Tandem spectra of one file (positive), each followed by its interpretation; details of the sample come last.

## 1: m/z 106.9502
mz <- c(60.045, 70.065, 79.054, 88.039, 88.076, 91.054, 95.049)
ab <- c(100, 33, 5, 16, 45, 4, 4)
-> Not annotated. Elutes at 36 s.

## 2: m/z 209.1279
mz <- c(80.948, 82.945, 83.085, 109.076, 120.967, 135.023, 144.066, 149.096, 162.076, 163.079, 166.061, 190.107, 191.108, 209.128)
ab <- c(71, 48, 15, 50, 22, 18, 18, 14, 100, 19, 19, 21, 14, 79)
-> Tentative composition C11H17N2O2+. Another ion of the same compound would help confirm this. Elutes at 38 s.

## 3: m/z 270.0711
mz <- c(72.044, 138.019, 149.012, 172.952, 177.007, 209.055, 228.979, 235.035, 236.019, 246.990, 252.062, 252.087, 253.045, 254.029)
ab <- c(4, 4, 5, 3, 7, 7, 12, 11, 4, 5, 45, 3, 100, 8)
label <- c(NA, NA, NA, NA, NA, "C9H9N2O4+ (loss of CH3NO2)", NA, "C10H7N2O5+ (loss of H2O + NH3)", NA, NA, "C10H10N3O5+ (loss of H2O)", NA, "C10H9N2O6+ (loss of NH3)", NA)
-> Likely formula C10H11N3O6 ([M+H]+, ion C10H12N3O6+). Elutes at 45 s.

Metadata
Source: Equus quagga boehmi
Instrument: Q Exactive
Material: feces
Method: LC-MS/MS, Q Exactive, DDA
Extract: 50% methanol
Project: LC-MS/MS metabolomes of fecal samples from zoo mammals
